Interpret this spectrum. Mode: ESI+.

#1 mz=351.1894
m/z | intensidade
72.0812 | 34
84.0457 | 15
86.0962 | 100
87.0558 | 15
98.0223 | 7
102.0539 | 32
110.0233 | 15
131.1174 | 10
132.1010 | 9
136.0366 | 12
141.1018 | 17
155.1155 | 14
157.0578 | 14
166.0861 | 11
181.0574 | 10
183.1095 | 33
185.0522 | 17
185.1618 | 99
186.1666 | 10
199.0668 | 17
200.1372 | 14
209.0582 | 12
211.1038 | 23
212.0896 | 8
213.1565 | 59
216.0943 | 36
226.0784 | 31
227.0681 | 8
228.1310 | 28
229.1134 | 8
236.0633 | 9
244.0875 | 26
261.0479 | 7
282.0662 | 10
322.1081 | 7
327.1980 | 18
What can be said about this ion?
Best ion formula, uncertain: C16H28N2NaO5+. Another ion of the same compound would help confirm this. (p = 0.78). Observed at 3.5 min.
Annotated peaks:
  m/z 72.0812 C4H10N+
  m/z 86.0962 C5H12N+
  m/z 87.0558 C3H7N2O+
  m/z 102.0539 C4H8NO2+
  m/z 110.0233 C5H4NO2+
  m/z 131.1174 C6H15N2O+
  m/z 132.1010 C6H14NO2+
  m/z 136.0366 C5H7NNaO2+
  m/z 141.1018 C7H13N2O+
  m/z 155.1155 C6H16N2NaO+
  m/z 157.0578 C4H10N2NaO3+
  m/z 166.0861 C9H12NO2+
  m/z 181.0574 C6H10N2NaO3+
  m/z 183.1095 C7H16N2NaO2+
  m/z 185.0522 C5H10N2NaO4+
  m/z 212.0896 C8H15NNaO4+
  m/z 213.1565 C9H22N2NaO2+

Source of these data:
Source given for the study: food metagenome
Instrument: maXis
Extract: ethanol-water
Material: food
Method: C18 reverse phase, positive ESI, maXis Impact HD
Project: GFOP - Food - Plate1-26;28
Keywords: Food, Global FoodOmics, GFOP, Beverage
